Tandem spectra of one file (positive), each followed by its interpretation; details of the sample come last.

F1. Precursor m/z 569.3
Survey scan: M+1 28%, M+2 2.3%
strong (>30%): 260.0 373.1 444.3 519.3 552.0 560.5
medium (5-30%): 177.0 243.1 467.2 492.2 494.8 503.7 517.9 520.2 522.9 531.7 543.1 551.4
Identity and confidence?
Likely multiply charged ion. Another ion of the same compound would help confirm this. Estimated probability 0.90. Observed at 40.8 min. Collision energy 35.

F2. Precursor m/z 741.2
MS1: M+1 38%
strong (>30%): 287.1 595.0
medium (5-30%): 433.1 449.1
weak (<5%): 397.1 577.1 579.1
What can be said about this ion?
Tentative composition C33H41O19+. The call may need more than this one scan. Observed at 41.0 min. Collision energy 35.

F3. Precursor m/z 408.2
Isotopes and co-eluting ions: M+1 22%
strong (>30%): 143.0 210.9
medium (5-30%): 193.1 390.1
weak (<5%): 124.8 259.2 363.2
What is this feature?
Tentative composition C18H34NO9+. The call may need more than this one scan. Observed at 41.9 min. Collision energy 35.

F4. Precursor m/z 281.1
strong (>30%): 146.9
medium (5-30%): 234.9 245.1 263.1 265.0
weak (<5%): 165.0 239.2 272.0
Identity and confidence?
Tentative composition C14H17O6+. The call may need more than this one scan. Observed at 42.1 min. Collision energy 35.

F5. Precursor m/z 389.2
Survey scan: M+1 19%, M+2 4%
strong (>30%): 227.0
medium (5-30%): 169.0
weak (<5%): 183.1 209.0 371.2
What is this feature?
Tentative composition C19H33O8+. The call may need more than this one scan. Observed at 42.3 min. Collision energy 35.

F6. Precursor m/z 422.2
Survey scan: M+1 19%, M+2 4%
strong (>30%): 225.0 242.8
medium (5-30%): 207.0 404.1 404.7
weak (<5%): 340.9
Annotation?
Tentative composition C18H32NO10+. The call may need more than this one scan. Observed at 42.4 min. Collision energy 35.

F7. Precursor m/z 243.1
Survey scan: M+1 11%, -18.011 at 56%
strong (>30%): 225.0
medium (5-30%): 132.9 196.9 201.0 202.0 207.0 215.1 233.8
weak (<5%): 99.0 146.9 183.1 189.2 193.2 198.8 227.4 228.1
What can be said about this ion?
Tentative composition C12H19O5+. The call may need more than this one scan. Observed at 42.5 min. Collision energy 35.

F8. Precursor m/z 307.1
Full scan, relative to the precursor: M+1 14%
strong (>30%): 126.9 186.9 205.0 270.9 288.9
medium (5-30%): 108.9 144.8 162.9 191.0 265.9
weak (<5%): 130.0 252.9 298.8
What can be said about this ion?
Tentative composition C12H19O9+. The call may need more than this one scan. Observed at 43.1 min. Collision energy 35.

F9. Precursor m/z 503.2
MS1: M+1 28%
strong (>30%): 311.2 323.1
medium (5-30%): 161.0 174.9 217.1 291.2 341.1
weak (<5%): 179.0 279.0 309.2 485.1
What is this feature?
Tentative composition C21H31N2O12+. The call may need more than this one scan. Estimated probability 0.66. Observed at 43.2 min. Collision energy 35.

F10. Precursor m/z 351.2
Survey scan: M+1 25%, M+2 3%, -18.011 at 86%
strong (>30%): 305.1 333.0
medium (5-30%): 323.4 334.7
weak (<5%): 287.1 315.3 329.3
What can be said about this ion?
Tentative composition C20H31O5+. The call may need more than this one scan. Observed at 43.6 min. Collision energy 35.

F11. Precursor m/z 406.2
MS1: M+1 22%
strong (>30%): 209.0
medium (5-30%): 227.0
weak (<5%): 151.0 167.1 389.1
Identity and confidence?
Tentative composition C19H36NO8+. The call may need more than this one scan. Observed at 44.1 min. Collision energy 35.

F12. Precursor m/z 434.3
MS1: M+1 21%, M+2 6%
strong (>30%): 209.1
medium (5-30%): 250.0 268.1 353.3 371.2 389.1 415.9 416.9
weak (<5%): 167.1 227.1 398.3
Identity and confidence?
Tentative composition C21H40NO8+. The call may need more than this one scan. Estimated probability 0.74. Observed at 44.2 min. Collision energy 35.

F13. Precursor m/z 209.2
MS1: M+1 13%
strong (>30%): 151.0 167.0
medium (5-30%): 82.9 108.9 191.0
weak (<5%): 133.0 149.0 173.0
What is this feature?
Tentative composition C13H21O2+. The call may need more than this one scan. Observed at 44.2 min. Collision energy 35.

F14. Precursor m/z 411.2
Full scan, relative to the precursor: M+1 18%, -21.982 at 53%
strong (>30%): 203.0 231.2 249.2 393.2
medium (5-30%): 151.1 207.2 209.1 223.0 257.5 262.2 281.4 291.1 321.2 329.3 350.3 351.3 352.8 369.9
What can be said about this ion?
Tentative composition C16H31N2O10+. The call may need more than this one scan. Observed at 44.3 min. Collision energy 35.

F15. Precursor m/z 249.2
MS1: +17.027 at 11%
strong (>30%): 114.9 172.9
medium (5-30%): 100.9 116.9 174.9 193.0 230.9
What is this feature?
Tentative composition C13H29O4+. The call may need more than this one scan. Observed at 44.3 min. Collision energy 35.

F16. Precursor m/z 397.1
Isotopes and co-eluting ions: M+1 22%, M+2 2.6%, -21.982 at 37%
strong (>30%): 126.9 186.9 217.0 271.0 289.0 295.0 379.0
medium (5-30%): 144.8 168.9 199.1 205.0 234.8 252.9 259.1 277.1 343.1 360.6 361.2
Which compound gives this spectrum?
Tentative composition C19H25O9+. The call may need more than this one scan. Observed at 44.7 min. Collision energy 35.

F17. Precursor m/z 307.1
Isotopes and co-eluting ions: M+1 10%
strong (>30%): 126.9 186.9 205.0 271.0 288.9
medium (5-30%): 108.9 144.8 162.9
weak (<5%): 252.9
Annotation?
Tentative composition C12H19O9+. The call may need more than this one scan. Observed at 44.7 min. Collision energy 35.

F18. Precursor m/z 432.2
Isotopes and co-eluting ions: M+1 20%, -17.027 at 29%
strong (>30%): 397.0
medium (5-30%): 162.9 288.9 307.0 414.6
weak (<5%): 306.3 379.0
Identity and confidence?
Tentative composition C19H30NO10+. The call may need more than this one scan. Observed at 44.7 min. Collision energy 35.

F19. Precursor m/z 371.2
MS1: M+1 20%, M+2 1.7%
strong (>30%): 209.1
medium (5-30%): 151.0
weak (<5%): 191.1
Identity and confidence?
Tentative composition C19H31O7+. The call may need more than this one scan. Observed at 45.7 min. Collision energy 35.

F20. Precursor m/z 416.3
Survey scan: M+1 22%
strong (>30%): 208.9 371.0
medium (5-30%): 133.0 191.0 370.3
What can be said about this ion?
Tentative composition C21H38NO7+. The call may need more than this one scan. Observed at 45.8 min. Collision energy 35.

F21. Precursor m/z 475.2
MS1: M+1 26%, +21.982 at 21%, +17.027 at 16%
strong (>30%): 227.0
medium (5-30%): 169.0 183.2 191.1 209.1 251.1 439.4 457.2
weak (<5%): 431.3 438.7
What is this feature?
Tentative composition C22H35O11+. The call may need more than this one scan. Observed at 45.9 min. Collision energy 35.

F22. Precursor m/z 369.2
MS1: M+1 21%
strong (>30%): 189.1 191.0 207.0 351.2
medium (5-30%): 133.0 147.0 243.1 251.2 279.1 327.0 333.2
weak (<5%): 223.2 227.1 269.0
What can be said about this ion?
Tentative composition C19H29O7+. The call may need more than this one scan. Observed at 46.2 min. Collision energy 35.

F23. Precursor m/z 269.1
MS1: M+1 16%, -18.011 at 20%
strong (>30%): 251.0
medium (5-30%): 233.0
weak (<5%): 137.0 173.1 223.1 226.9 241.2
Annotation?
Tentative composition C14H21O5+. The call may need more than this one scan. Observed at 46.3 min. Collision energy 35.

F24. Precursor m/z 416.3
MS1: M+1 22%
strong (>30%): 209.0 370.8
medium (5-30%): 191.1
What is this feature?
Tentative composition C21H38NO7+. The call may need more than this one scan. Observed at 46.5 min. Collision energy 35.

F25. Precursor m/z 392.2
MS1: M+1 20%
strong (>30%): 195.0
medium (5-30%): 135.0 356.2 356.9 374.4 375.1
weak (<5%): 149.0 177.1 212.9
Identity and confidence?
Tentative composition C18H34NO8+. The call may need more than this one scan. Observed at 48.0 min. Collision energy 35.

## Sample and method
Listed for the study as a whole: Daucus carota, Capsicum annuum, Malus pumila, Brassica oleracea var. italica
Instrument: LTQ-FT (Thermo Fisher Scientific)
Sample: organism: Cucurbita maxima; isolate: KDRI2022_SE62_KP014; tissue: fruit
Dataset: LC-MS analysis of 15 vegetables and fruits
